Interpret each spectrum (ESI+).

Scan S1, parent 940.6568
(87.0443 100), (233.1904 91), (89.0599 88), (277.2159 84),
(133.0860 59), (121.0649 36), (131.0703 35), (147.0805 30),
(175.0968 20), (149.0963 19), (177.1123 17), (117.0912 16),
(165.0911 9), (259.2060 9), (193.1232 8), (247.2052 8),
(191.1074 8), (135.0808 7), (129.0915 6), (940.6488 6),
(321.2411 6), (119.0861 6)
By mass alone: 149.0963 C10H13O+, 135.0808 C9H11O+, 133.0860 C6H13O3+, 131.0703 C6H11O3+, 129.0915 C7H13O2+, 121.0649 C8H9O+, 119.0861 C9H11+, 117.0912 C6H13O2+, 89.0599 C4H9O2+, 87.0443 C4H7O2+. Often a marker: 133.0860 (polyethylene glycol unit), 89.0599 (polyethylene glycol unit); isomers are possible. No formula scored well. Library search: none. RT 10.8 min.

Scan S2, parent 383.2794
(273.1848 100), (255.1745 49), (121.1013 35) <C9H13+>, (81.0701 34) <C6H9+>,
(291.1953 33), (301.2158 32) <C20H29O2+ loss of C2H10O3>, (135.1169 31) <C10H15+>, (319.2271 28) <C20H31O3+ loss of C2H8O2>,
(95.0857 28) <C7H11+>, (133.1013 26) <C10H13+>, (93.0700 25) <C7H9+>, (147.1169 25) <C11H15+>,
(175.1119 25) <C12H15O+>, (161.0964 23) <C11H13O+>, (145.1014 22) <C11H13+>, (291.2315 21) <C19H31O2+ loss of C3H8O3>,
(237.1641 20), (107.0856 20) <C8H11+>, (131.0856 19) <C10H11+>, (171.1169 19) <C13H15+>,
(227.1797 19), (337.2375 17) <C20H33O4+ loss of C2H6O>
C22H39O5+; most likely C22H38O5 as [M+H]+. No structure assigned. RT 10.9 min.

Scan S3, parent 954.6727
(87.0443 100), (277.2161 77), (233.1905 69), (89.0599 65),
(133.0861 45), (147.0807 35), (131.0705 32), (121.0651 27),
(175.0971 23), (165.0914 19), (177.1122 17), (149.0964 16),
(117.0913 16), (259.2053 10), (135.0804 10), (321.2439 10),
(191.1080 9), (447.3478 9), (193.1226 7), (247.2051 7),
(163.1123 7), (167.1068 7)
By mass alone: 163.1123 C11H15O+, 149.0964 C10H13O+, 135.0804 C9H11O+, 133.0861 C6H13O3+, 131.0705 C6H11O3+, 121.0651 C8H9O+, 117.0913 C6H13O2+, 89.0599 C4H9O2+, 87.0443 C4H7O2+. Often a marker: 133.0861 (polyethylene glycol unit), 89.0599 (polyethylene glycol unit); isomers are possible. No formula scored well. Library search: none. RT 10.9 min.

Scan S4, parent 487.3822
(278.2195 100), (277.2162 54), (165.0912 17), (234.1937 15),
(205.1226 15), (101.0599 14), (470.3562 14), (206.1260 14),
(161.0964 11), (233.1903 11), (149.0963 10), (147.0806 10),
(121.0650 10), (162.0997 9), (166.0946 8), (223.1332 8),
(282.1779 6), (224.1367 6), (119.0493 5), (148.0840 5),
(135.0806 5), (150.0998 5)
Neutral losses: NH3 to 470.3562. By mass alone: 149.0963 C10H13O+, 121.0650 C8H9O+, 101.0599 C5H9O2+. No formula scored well. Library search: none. RT 10.9 min.

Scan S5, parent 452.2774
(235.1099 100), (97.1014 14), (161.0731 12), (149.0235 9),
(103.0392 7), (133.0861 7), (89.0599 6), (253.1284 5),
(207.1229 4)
Formula candidates: C21H43NO7P+ 0.74. The first would be C21H42NO7P as [M+H]+. Assuming C21H43NO7P+: fragment formulas: 235.1099 C10H20O4P+, 149.0235 C8H5O3+, 133.0861 C6H13O3+, 103.0392 C4H7O3+, 97.1014 C7H13+, 89.0599 C4H9O2+. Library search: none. RT 10.9 min.

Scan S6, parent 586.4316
(407.2432 100), (277.2162 92) <C18H29O2+>, (173.1176 69) <C9H17O3+>, (109.1013 42) <C8H13+>,
(155.1069 41) <C9H15O2+>, (89.0599 37), (301.1794 37) <C19H25O3+>, (187.1330 34) <C10H19O3+>,
(172.1337 29) <C9H18NO2+>, (137.0963 27) <C9H13O+>, (133.0860 26), (87.0443 24) <C4H7O2+>,
(257.1539 22) <C17H21O2+>, (233.1911 21) <C16H25O+>, (271.1534 18) <C14H23O5+>, (121.0650 18) <C8H9O+>,
(119.0856 17) <C9H11+>, (147.0807 17) <C10H11O+>, (319.1909 17) <C19H27O4+>, (95.0857 15) <C7H11+>,
(519.3677 14) <C31H51O6+ loss of CH9NO2>, (165.0912 14) <C10H13O2+>
Best ion formula, uncertain: C32H60NO8+. This spectrum alone may not be enough to confirm it. RT 11.0 min.

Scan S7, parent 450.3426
(157.1228 100) <C9H17O2+>, (113.0961 67) <C7H13O+>, (149.0234 43) <C8H5O3+>, (109.1013 40) <C8H13+>,
(85.1013 37) <C6H13+>, (95.0856 29) <C7H11+>, (83.0859 29) <C6H11+>, (81.0701 25) <C6H9+>,
(173.1175 25) <C9H17O3+>, (127.1119 25) <C8H15O+>, (137.0963 25) <C9H13O+>, (193.1225 21) <C12H17O2+>,
(155.1070 20) <C9H15O2+>, (171.1384 18) <C10H19O2+>, (121.1011 18) <C9H13+>, (211.1334 16) <C12H19O3+>,
(89.0600 15) <C4H9O2+>, (215.1641 14) <C12H23O3+>, (119.0858 10) <C9H11+>, (97.1014 9) <C7H13+>,
(99.0806 9) <C6H11O+>, (107.0857 9) <C8H11+>
Best ion formula, uncertain: C23H48NO7+. RT 11.0 min.

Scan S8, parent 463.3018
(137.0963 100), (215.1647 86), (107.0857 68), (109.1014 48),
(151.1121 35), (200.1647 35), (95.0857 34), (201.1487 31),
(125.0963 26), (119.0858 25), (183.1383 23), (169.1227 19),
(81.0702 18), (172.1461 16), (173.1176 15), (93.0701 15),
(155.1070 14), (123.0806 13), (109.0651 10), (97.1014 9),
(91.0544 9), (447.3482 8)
Formula candidates: C22H43N2O8+ 0.57. Assuming C22H43N2O8+: fragment formulas: 215.1647 C12H23O3+, 201.1487 C11H21O3+, 200.1647 C11H22NO2+, 183.1383 C11H19O2+, 173.1176 C9H17O3+, 169.1227 C10H17O2+, 155.1070 C9H15O2+, 151.1121 C10H15O+, 137.0963 C9H13O+, 125.0963 C8H13O+, 123.0806 C8H11O+, 119.0858 C9H11+, 109.1014 C8H13+, 109.0651 C7H9O+, 107.0857 C8H11+, 97.1014 C7H13+, 95.0857 C7H11+, 93.0701 C7H9+, 91.0544 C7H7+, 81.0702 C6H9+. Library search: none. RT 11.2 min.

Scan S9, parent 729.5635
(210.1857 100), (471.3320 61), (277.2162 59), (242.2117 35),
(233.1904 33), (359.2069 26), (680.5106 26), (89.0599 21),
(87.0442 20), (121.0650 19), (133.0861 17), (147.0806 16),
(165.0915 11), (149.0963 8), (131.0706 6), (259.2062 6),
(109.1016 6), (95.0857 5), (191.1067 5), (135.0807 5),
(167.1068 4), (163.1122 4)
Formula candidates: C40H77N2O9+ 0.62. Assuming C40H77N2O9+: fragments: 680.5106 C39H70NO8+, 471.3320 C26H47O7+, 359.2069 C18H31O7+, 277.2162 C18H29O2+, 259.2062 C18H27O+, 242.2117 C14H28NO2+, 233.1904 C16H25O+, 210.1857 C13H24NO+, 191.1067 C12H15O2+, 167.1068 C10H15O2+, 165.0915 C10H13O2+, 163.1122 C11H15O+, 149.0963 C10H13O+, 147.0806 C10H11O+, 135.0807 C9H11O+, 131.0706 C6H11O3+, 121.0650 C8H9O+, 109.1016 C8H13+, 95.0857 C7H11+, 87.0442 C4H7O2+. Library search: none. RT 11.2 min.

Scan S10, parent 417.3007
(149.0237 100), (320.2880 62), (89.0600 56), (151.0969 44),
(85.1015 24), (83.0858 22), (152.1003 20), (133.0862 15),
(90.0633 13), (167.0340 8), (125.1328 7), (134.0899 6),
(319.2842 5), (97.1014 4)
By mass alone: 151.0969 C6H15O4+, 133.0862 C6H13O3+, 125.1328 C9H17+, 89.0600 C4H9O2+, 85.1015 C6H13+, 83.0858 C6H11+. Often a marker: 133.0862 (polyethylene glycol unit), 89.0600 (polyethylene glycol unit); isomers are possible. No formula scored well. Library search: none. RT 11.2 min.

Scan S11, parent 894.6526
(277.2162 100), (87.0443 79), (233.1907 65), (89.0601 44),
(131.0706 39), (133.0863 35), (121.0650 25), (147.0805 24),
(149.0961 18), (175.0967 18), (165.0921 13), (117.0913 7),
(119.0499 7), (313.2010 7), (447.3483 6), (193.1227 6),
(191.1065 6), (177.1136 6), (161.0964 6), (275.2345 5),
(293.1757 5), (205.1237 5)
By mass alone: 149.0961 C10H13O+, 133.0863 C6H13O3+, 131.0706 C6H11O3+, 121.0650 C8H9O+, 117.0913 C6H13O2+, 89.0601 C4H9O2+, 87.0443 C4H7O2+. Often a marker: 133.0863 (polyethylene glycol unit), 89.0601 (polyethylene glycol unit); isomers are possible. No formula scored well. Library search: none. RT 11.3 min.

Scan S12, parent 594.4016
(149.0237 100) <C8H5O3+>, (127.1120 32) <C8H15O+>, (167.0343 30) <C8H7O4+>, (279.1588 15) <C16H23O4+>,
(109.1014 13) <C8H13+>, (210.1857 9) <C13H24NO+>, (211.1892 7), (310.3108 5) <C20H40NO+>,
(311.3130 5), (278.2195 5)
Best ion formula, uncertain: C33H56NO8+. RT 11.3 min.

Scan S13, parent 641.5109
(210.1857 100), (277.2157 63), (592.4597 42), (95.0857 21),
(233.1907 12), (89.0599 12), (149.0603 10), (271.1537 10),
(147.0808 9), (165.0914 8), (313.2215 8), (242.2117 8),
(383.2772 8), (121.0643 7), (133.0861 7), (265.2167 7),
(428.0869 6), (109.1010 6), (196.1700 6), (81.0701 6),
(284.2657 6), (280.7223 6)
Formula candidates: C36H69N2O7+ 0.62. Assuming C36H69N2O7+: assigned ions: 592.4597 C35H62NO6+, 383.2772 C17H39N2O7+, 277.2157 C18H29O2+, 271.1537 C14H23O5+, 265.2167 C17H29O2+, 242.2117 C14H28NO2+, 233.1907 C16H25O+, 210.1857 C13H24NO+, 196.1700 C12H22NO+, 165.0914 C10H13O2+, 149.0603 C9H9O2+, 147.0808 C10H11O+, 121.0643 C8H9O+, 109.1010 C8H13+, 95.0857 C7H11+, 81.0701 C6H9+. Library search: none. RT 11.3 min.

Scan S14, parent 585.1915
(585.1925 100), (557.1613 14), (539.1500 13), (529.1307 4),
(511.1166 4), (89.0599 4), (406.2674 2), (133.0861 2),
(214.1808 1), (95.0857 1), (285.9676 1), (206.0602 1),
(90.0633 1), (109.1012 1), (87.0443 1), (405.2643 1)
Neutral losses: C2H4 to 557.1613, C2H6O to 539.1500, C4H8 to 529.1307. By mass alone: 133.0861 C6H13O3+, 95.0857 C7H11+, 89.0599 C4H9O2+. Often a marker: 89.0599 (polyethylene glycol unit); isomers are possible. No formula scored well. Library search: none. RT 11.3 min.

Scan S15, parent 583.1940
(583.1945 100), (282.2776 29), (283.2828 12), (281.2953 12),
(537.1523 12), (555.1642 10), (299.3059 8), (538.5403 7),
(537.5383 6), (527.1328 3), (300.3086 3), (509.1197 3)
Neutral losses: C2H4 to 555.1642, C2H6O to 537.1523, C4H8 to 527.1328. No formula scored well. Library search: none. RT 11.3 min.

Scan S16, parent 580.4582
(210.1856 100) <C13H24NO+>, (233.1907 22) <C16H25O+>, (242.2122 14) <C14H28NO2+>, (436.3057 12) <C25H42NO5+ loss of C9H20O>,
(95.0858 10) <C7H11+>, (109.1015 8) <C8H13+>, (277.2165 8) <C18H29O2+>, (121.0652 4) <C8H9O+>,
(419.2834 4)
Best ion formula, uncertain: C34H62NO6+. RT 11.3 min.

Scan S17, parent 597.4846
(210.1857 100) <C13H24NO+>, (242.2110 19) <C14H28NO2+>, (233.1902 12) <C16H25O+>, (436.3059 10),
(277.2170 8) <C18H29O2+>, (95.0859 5) <C7H11+>, (548.4310 5) <C33H58NO5+ loss of CH7NO>
Best ion formula, uncertain: C34H65N2O6+. This ion alone may not settle the call. RT 11.3 min.

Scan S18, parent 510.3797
(243.1593 100) <C13H23O4+>, (335.1854 29), (125.0963 11) <C8H13O+>, (217.1440 9) <C11H21O4+>,
(97.1014 7) <C7H13+>, (89.0600 5), (107.0858 5) <C8H11+>, (135.0805 5) <C9H11O+>,
(381.2284 4) <C21H33O6+ loss of C8H19N>
Best ion formula, uncertain: C29H52NO6+. RT 11.4 min.

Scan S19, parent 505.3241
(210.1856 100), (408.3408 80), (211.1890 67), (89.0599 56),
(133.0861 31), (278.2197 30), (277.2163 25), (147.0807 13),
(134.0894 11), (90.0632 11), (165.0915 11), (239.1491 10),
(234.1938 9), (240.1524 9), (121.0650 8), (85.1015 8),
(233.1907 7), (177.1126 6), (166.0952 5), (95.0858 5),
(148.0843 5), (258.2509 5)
Composition C22H50NO9S+; not identified further. What was isolated is the M+1 isotope of that ion. RT 11.4 min.

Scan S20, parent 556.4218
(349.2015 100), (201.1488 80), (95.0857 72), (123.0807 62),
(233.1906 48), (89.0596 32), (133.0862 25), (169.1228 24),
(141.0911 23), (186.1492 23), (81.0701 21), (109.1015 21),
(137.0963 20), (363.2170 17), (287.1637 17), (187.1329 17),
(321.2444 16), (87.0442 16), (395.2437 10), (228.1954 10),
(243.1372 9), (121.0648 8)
Formula candidates: C31H58NO7+ 0.65. Assuming C31H58NO7+: peaks explained: 287.1637 C18H23O3+, 233.1906 C16H25O+, 228.1954 C13H26NO2+, 201.1488 C11H21O3+, 187.1329 C10H19O3+, 186.1492 C10H20NO2+, 169.1228 C10H17O2+, 141.0911 C8H13O2+, 137.0963 C9H13O+, 123.0807 C8H11O+, 121.0648 C8H9O+, 109.1015 C8H13+, 95.0857 C7H11+, 87.0442 C4H7O2+, 81.0701 C6H9+. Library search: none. RT 11.4 min.

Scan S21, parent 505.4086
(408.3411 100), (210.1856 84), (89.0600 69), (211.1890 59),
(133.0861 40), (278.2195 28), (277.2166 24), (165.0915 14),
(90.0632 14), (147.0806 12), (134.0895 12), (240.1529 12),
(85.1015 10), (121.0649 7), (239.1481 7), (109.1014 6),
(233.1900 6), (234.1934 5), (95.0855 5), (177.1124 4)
By mass alone: 133.0861 C6H13O3+, 121.0649 C8H9O+, 109.1014 C8H13+, 89.0600 C4H9O2+, 85.1015 C6H13+. Often a marker: 133.0861 (polyethylene glycol unit), 89.0600 (polyethylene glycol unit); isomers are possible. No formula scored well. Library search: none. RT 11.4 min.

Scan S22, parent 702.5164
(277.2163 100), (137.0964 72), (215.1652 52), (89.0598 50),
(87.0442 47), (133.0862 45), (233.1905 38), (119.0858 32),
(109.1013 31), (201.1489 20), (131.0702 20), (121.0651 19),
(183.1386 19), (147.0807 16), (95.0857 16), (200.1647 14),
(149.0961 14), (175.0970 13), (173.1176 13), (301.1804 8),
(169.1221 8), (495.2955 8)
Formula candidates: C38H72NO10+ 0.79. Assuming C38H72NO10+: fragments: 301.1804 C19H25O3+, 277.2163 C18H29O2+, 233.1905 C16H25O+, 215.1652 C12H23O3+, 201.1489 C11H21O3+, 200.1647 C11H22NO2+, 183.1386 C11H19O2+, 175.0970 C8H15O4+, 173.1176 C9H17O3+, 169.1221 C10H17O2+, 149.0961 C10H13O+, 147.0807 C10H11O+, 137.0964 C9H13O+, 131.0702 C6H11O3+, 121.0651 C8H9O+, 119.0858 C9H11+, 109.1013 C8H13+, 95.0857 C7H11+, 87.0442 C4H7O2+. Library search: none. RT 11.4 min.

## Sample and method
Instrument: Q-Exactive
Run details: run type: blank; method: Q-Exactive LC-MS/MS
Data set: DOM Scripps Pier - 02162016
Tags: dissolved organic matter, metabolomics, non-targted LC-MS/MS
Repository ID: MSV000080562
